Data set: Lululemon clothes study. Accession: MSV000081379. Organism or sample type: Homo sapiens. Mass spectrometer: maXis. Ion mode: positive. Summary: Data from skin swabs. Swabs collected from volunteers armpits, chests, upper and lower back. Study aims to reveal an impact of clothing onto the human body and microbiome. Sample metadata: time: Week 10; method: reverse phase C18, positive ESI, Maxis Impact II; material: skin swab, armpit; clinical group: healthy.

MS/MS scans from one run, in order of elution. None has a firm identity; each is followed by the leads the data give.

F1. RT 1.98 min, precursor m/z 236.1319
76.022 12 C2H6NS+ (loss of C8H16O3)
97.101 42 C7H13+ (loss of C3H9NO3S)
105.005 13
122.028 100 C3H8NO2S+ (loss of C7H14O)
122.062 12 C7H8NO+ (loss of C3H14O2S)
123.023 12
124.101 12
125.057 13
218.102 15
236.133 36 precursor
ID: Likely formula C10H21NO3S ([M+H]+, ion C10H22NO3S+). Confidence 0.71.
Structure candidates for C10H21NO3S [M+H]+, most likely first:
S-(1-hydroxy-3-methylhexan-3-yl)-cysteine, CCCC(C)(CCO)SCC(N)C(=O)O 13%
something else 87%

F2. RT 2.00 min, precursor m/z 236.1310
86.977 9
97.104 43
98.109 9
115.112 20 C7H15O+ (loss of C3H7NO2S)
122.027 100 C3H8NO2S+ (loss of C7H14O)
123.034 14
124.024 17
201.104 10
218.155 13
236.131 63 precursor
ID: Ion formula probably C10H22NO3S+. This scan alone may not settle the call. Confidence 0.79.

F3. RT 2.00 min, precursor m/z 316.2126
116.075 15
149.059 33 C9H9O2+ (loss of C7H21NO3)
159.067 15
176.064 17
203.128 23 C10H19O4+ (loss of C6H11NO)
216.122 83 C10H18NO4+ (loss of C6H12O)
217.129 17
299.191 17
301.106 17
316.213 100 precursor
ID: Likely formula C16H29NO5 ([M+H]+, ion C16H30NO5+). This scan alone may not settle the call. Confidence 0.70.
Structure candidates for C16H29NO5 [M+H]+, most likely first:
COC(=O)CCC(=O)OCCN1C(C)(C)CC(O)CC1(C)C 29%
C=C(CC(=O)OC)OOCCN1C(C)(C)CC(O)CC1(C)C 6%
COC(=O)CCC(=O)OCCN1C(C)(C)CCC(O)C1(C)C 4%
something else 61%

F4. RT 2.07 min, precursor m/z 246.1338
86.029 8
86.097 9 C5H12N+ (loss of C6H8O5)
102.055 12 C4H8NO2+ (loss of C7H12O3)
104.029 7
132.030 100 C4H6NO4+ (loss of C7H14O)
132.092 8
154.124 8 C9H16NO+ (loss of C2H4O4)
200.129 44 C10H18NO3+ (loss of CH2O2)
227.164 9
246.133 87 precursor
ID: Ion formula probably C11H20NO5+. This scan alone may not settle the call. Confidence 0.68.

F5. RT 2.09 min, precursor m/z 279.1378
116.016 15 C4H6NOS+ (loss of C7H17NO3)
130.051 7 C5H8NO3+ (loss of C6H15NOS)
144.011 15 C5H6NO2S+ (loss of C6H17NO2)
162.022 90 C5H8NO3S+ (loss of C6H15NO)
164.022 7
244.100 7 C11H18NO3S+ (loss of H2O + NH3)
262.111 100 C11H20NO4S+ (loss of NH3)
263.114 16
264.112 6
279.138 67 precursor
ID: Likely formula C11H22N2O4S ([M+H]+, ion C11H23N2O4S+). Class: Carboxylic acids and derivatives. Confidence 0.75.

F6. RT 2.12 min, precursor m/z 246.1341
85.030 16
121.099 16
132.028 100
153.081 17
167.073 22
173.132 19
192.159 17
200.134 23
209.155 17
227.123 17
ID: Ion formula probably C11H20NO5+. This scan alone may not settle the call.

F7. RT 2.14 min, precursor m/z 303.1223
101.063 7
125.094 12 C8H13O+ (loss of C9H6O4)
129.104 9
137.061 100 C8H9O2+ (loss of C9H10O3)
138.062 17
211.077 8 C14H11O2+ (loss of C3H8O3)
273.112 9 C16H17O4+ (loss of CH2O)
284.182 8
285.113 8 C17H17O4+ (loss of H2O)
301.074 7
ID: Ion formula probably C17H19O5+. Confidence 0.79.

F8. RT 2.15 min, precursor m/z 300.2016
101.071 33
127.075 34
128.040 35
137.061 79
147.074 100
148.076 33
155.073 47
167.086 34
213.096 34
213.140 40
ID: Ion formula C12H30NO7+; adduct and structure open. This scan alone may not settle the call. Some main peaks are unassigned, so the spectrum may be mixed.

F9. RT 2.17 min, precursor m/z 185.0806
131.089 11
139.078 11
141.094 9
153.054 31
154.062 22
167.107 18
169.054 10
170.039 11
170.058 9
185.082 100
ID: Likely formula C9H12O4 ([M+H]+, ion C9H13O4+).

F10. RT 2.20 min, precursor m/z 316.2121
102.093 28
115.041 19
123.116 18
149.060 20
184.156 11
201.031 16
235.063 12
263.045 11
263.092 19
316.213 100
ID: Ion formula C16H30NO5+; adduct and structure open. This scan alone may not settle the call.

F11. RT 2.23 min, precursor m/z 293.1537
97.102 5 C7H13+ (loss of C5H12N2O4S)
162.023 15 C5H8NO3S+ (loss of C7H17NO)
179.049 100 C5H11N2O3S+ (loss of C7H14O)
180.052 5
293.153 19 precursor
ID: [M+H]+ of C12H24N2O4S; probably S-(1-hydroxy-3-methylhexan-3-yl)-cysteinylglycine, CCCC(C)(CCO)SCC(N)C(=O)NCC(=O)O or a near isomer. Confidence 0.73.
Structure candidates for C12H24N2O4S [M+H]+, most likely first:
S-(1-hydroxy-3-methylhexan-3-yl)-cysteinylglycine, CCCC(C)(CCO)SCC(N)C(=O)NCC(=O)O 73%
something else 27%

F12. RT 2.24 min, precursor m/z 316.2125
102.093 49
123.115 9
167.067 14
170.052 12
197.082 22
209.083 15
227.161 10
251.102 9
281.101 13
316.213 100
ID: Ion formula C16H30NO5+; adduct and structure open. This scan alone may not settle the call.

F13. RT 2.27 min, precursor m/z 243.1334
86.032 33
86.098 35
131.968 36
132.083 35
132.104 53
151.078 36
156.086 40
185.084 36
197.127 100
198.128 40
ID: Neutral losses: CH2O2 to 197.127.

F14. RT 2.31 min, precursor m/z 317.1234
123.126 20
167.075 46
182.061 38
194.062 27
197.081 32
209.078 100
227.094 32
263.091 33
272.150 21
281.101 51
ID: Ion formula probably C14H21O8+. May be an in-source fragment. Some main peaks are unassigned, so the spectrum may be mixed.

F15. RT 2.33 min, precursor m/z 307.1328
111.081 18 C7H11O+ (loss of C5H12N2O4S)
116.016 24 C4H6NOS+ (loss of C8H17NO4)
144.012 24 C5H6NO2S+ (loss of C7H17NO3)
162.023 100 C5H8NO3S+ (loss of C7H15NO2)
163.024 14
179.049 40 C5H11N2O3S+ (loss of C7H12O2)
289.125 17 C12H21N2O4S+ (loss of H2O)
291.141 18
305.148 13
307.133 92 precursor
ID: Ion formula probably C12H23N2O5S+. Confidence 0.58.
Structure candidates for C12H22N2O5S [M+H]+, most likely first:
CCCCC(O)CC(=O)NC(CS)C(=O)NCC(=O)O (in silico) 11%
CCCC(O)C(CC=O)SCC(N)C(=O)NCC(=O)O (in silico) 3%
something else 86%

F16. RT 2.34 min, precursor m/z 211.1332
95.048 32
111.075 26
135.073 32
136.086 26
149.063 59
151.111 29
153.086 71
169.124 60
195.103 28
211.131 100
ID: Ion formula C12H19O3+; adduct and structure open. This scan alone may not settle the call. Some main peaks are unassigned, so the spectrum may be mixed.

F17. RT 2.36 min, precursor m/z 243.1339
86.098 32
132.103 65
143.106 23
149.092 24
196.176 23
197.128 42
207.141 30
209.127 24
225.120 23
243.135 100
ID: Likely formula C11H18N2O4 ([M+H]+, ion C11H19N2O4+).

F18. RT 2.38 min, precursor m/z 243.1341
84.045 10 C4H6NO+ (loss of C7H13NO3)
95.051 8 C6H7O+ (loss of C5H12N2O3)
132.103 25 C6H14NO2+ (loss of C5H5NO2)
139.022 9
197.128 47 C10H17N2O2+ (loss of CH2O2)
198.112 9 C10H16NO3+ (loss of CH3NO)
207.143 13
227.131 11
227.176 9
243.134 100 precursor
ID: Likely formula C11H18N2O4 ([M+H]+, ion C11H19N2O4+). This scan alone may not settle the call. Confidence 0.88.
Structure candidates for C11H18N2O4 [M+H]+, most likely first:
Pyroglutamylleucine, CC(C)CC(NC(=O)C1CCC(=O)N1)C(=O)O 35%
PyroglutamylIsoleucine, CCC(C)C(NC(=O)C1CCC(=O)N1)C(=O)O 7%
2-[(5-oxopyrrolidine-2-carbonyl)amino]hexanoic acid, CCCCC(NC(=O)C1CCC(=O)N1)C(=O)O 3%
something else 55%

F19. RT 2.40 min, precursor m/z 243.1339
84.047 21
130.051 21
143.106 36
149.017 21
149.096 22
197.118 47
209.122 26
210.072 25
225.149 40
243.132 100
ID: Ion formula C11H19N2O4+; adduct and structure open. This scan alone may not settle the call. Some main peaks are unassigned, so the spectrum may be mixed.

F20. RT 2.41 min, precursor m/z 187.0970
95.084 14
105.069 22 C8H9+ (loss of CH6O4)
111.086 16
123.081 54 C8H11O+ (loss of CH2O2 + H2O)
141.091 25 C8H13O2+ (loss of CH2O2)
151.075 26 C9H11O2+ (loss of 2 H2O)
152.077 25
169.087 92 C9H13O3+ (loss of H2O)
170.082 17
187.096 100 precursor
ID: Likely formula C9H14O4 ([M+H]+, ion C9H15O4+). Confidence 0.84.

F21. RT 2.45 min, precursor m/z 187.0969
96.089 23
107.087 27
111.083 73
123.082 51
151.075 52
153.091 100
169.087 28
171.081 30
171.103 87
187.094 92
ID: Neutral losses: H2O to 169.087, 2 H2O to 151.075, CH2O2 + H2O to 123.082. Fragments with one fitting formula: 107.087 C8H11+.

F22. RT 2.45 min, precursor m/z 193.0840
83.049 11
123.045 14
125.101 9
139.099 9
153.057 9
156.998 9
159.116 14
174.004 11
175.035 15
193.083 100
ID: Ion formula probably C9H14NaO3+. This scan alone may not settle the call.

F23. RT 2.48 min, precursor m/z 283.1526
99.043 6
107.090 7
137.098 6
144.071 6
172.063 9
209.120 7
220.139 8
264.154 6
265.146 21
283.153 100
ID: Ion formula probably C15H23O5+. This scan alone may not settle the call.

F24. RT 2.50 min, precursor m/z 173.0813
80.059 6
85.065 26 C5H9O+ (loss of C3H4O3)
86.067 11
109.065 11 C7H9O+ (loss of CH2O2 + H2O)
114.065 6
127.077 100 C7H11O2+ (loss of CH2O2)
155.071 79 C8H11O3+ (loss of H2O)
155.108 12
156.071 13
173.082 36 precursor
ID: Likely formula C8H12O4 ([M+H]+, ion C8H13O4+). This scan alone may not settle the call. Confidence 0.89.

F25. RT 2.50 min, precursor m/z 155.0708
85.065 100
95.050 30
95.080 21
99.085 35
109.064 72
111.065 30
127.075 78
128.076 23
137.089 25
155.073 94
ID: Tentative formulas, best first: C8H11O3+ 0.76. Top candidate: [M+H]+ of C8H10O3. Assuming C8H11O3+: fragments: 127.075 C7H11O2+, 109.064 C7H9O+, 95.050 C6H7O+, 85.065 C5H9O+. Neutral losses: C2H4O2 to 95.050.

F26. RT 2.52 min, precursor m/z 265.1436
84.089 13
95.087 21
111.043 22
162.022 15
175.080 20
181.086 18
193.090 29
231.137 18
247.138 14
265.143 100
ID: Ion formula probably C15H21O4+.

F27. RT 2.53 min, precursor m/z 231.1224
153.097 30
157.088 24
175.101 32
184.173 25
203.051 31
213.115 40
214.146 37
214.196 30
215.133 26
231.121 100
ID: Ion formula probably C11H19O5+. This scan alone may not settle the call. Some main peaks are unassigned, so the spectrum may be mixed.

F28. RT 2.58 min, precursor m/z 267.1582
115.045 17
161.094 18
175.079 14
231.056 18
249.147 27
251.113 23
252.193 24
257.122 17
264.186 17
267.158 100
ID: Ion formula probably C15H23O4+. This scan alone may not settle the call. Some main peaks are unassigned, so the spectrum may be mixed.

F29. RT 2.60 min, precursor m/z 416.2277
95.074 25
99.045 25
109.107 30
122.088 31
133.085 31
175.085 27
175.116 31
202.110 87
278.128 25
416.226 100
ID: Ion formula C20H34NO8+; adduct and structure open. This scan alone may not settle the call. Some main peaks are unassigned, so the spectrum may be mixed.

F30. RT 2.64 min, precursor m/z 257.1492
111.082 44 C7H11O+ (loss of C5H10N2O3)
129.066 43 C5H9N2O2+ (loss of C7H12O2)
130.052 53 C5H8NO3+ (loss of C7H13NO)
147.077 92 C5H11N2O3+ (loss of C7H10O)
163.077 21 C10H11O2+ (loss of C2H10N2O2)
168.099 14
239.140 25 C12H19N2O3+ (loss of H2O)
240.124 18 C12H18NO4+ (loss of NH3)
248.087 14
257.148 100 precursor
ID: Likely formula C12H20N2O4 ([M+H]+, ion C12H21N2O4+). Confidence 0.79.

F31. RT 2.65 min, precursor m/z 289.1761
84.045 20 C4H6NO+
101.073 26 C4H9N2O+ (loss of C9H16O4)
129.067 40 C5H9N2O2+ (loss of C8H16O3)
130.051 100 C5H8NO3+ (loss of C8H17NO2)
147.078 44 C5H11N2O3+ (loss of C8H14O2)
254.140 69 C13H20NO4+ (loss of H2O + NH3)
255.145 33
271.166 78 C13H23N2O4+ (loss of H2O)
272.149 30 C13H22NO5+ (loss of NH3)
289.177 81 precursor
ID: Likely formula C13H24N2O5 ([M+H]+, ion C13H25N2O5+). Confidence 0.81.
Structure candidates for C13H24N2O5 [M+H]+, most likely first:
CCCCC(C)(O)CC(=O)NC(CCC(N)=O)C(=O)O 11%
5-amino-2-(3-hydroxyoctanoylamino)-5-oxopentanoic acid, CCCCCC(O)CC(=O)NC(CCC(N)=O)C(=O)O (in silico) 11%
something else 78%

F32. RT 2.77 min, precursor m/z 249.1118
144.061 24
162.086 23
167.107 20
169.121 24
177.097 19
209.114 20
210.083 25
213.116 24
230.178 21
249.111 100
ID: Ion formula C14H17O4+; adduct and structure open. This scan alone may not settle the call. Some main peaks are unassigned, so the spectrum may be mixed.

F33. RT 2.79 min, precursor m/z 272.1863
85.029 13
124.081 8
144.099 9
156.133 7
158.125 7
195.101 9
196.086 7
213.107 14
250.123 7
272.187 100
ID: Ion formula probably C14H26NO4+. This scan alone may not settle the call.

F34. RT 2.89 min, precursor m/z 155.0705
83.053 12
85.066 36 C5H9O+ (loss of C3H2O2)
95.090 12
109.054 14
109.068 21
123.047 15
127.076 100 C7H11O2+ (loss of CO)
128.079 11
137.066 14
155.072 65 precursor
ID: Likely formula C8H10O3 ([M+H]+, ion C8H11O3+). This scan alone may not settle the call. Confidence 0.76.
Structure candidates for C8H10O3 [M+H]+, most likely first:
3-but-2-en-2-yloxolane-2,5-dione, CC=C(C)C1CC(=O)OC1=O 13%
5-[(Z)-but-2-en-2-yl]oxolane-2,4-dione, CC=C(C)C1OC(=O)CC1=O 11%
2-oxo-3-prop-1-en-2-yloxolane-3-carbaldehyde, C=C(C)C1(C=O)CCOC1=O 6%
something else 70%
